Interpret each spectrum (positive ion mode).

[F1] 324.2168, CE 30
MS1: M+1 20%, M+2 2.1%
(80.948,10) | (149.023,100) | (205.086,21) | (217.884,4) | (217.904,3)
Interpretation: Likely formula C18H26O4 ([M+NH4]+, ion C18H30NO4+). Class: Benzene and substituted derivatives. Observed at 2.4 min.
Structure candidates for C18H26O4 [M+NH4]+, most likely first: 1-O-butyl 2-O-hexyl benzene-1,2-dicarboxylate, CCCCCCOC(=O)c1ccccc1C(=O)OCCCC (0.12); not listed (0.88)
Assigned peaks: 149.023: C8H5O3+

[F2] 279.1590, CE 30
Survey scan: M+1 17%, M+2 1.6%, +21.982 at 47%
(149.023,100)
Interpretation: Likely formula C16H22O4 ([M+H]+, ion C16H23O4+). Class: Benzene and substituted derivatives. Observed at 2.4 min.
Structure candidates for C16H22O4 [M+H]+, most likely first: Dibutyl phthalate, CCCCOC(=O)c1ccccc1C(=O)OCCCC (0.44); Diisobutyl phthalate, CC(C)COC(=O)c1ccccc1C(=O)OCC(C)C (0.05); Octyl hydrogen phthalate, CCCCCCCCOC(=O)c1ccccc1C(=O)O (0.04); Butyl isobutyl phthalate, CCCCOC(=O)c1ccccc1C(=O)OCC(C)C (0.03); not listed (0.44)
Assigned peaks: 149.023: C8H5O3+

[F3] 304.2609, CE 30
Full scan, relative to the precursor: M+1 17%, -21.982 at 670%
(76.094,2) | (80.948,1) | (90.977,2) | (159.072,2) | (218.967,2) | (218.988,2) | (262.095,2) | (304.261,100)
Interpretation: Composition C18H35NNaO+; not identified further. This ion alone may not settle the call. Observed at 2.4 min.

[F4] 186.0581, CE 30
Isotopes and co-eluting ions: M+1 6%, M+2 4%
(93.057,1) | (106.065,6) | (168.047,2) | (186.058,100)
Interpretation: Best ion formula, uncertain: C8H12NO2S+. The call may need more than this one scan. Observed at 2.4 min.
Assigned peaks: 186.058: precursor; 168.047: C8H10NOS+ (loss of H2O); 106.065: C7H8N+ (loss of CH4O2S); 93.057: C6H7N+•

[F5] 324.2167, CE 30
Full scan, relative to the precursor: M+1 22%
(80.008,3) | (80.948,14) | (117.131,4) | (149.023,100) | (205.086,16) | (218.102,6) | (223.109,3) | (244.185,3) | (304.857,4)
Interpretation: Likely formula C18H26O4 ([M+NH4]+, ion C18H30NO4+). Class: Benzene and substituted derivatives. A better scan would help confirm this. Observed at 2.4 min.
Assigned peaks: 149.023: C8H5O3+

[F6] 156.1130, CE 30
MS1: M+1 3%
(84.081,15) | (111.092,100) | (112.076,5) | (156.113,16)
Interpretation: Likely formula C7H13N3O ([M+H]+, ion C7H14N3O+). Class: Carboxylic acids and derivatives. Observed at 2.4 min.
Assigned peaks: 156.113: precursor; 112.076: C6H10NO+ (loss of CH4N2); 111.092: C6H11N2+ (loss of CH3NO); 84.081: C5H10N+ (loss of C2H4N2O)

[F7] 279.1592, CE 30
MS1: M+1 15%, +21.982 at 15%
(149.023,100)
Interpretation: Likely formula C16H22O4 ([M+H]+, ion C16H23O4+). Class: Benzene and substituted derivatives. Observed at 2.4 min.
Structure candidates for C16H22O4 [M+H]+, most likely first: Dibutyl phthalate, CCCCOC(=O)c1ccccc1C(=O)OCCCC (0.44); Diisobutyl phthalate, CC(C)COC(=O)c1ccccc1C(=O)OCC(C)C (0.10); Octyl hydrogen phthalate, CCCCCCCCOC(=O)c1ccccc1C(=O)O (0.07); not listed (0.39)
Assigned peaks: 149.023: C8H5O3+

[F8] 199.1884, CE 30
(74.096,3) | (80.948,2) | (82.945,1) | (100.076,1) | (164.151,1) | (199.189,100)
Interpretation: Precursor loses H2O + NH3 to 164.151. Fragments with one fitting formula: 74.096 C4H12N+. Observed at 2.5 min.

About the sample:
Species: Homo sapiens
Mass spectrometer: Thermo Q Exactive HF hybrid Orbitrap
Genotype: HADHA mutant
Time: 12 days
Method: reversed phase C18, positive mode
Material: iPSC-derived cardiomyocytes
Mass range: lowmz
Treatment: fatty acid supplementation
Data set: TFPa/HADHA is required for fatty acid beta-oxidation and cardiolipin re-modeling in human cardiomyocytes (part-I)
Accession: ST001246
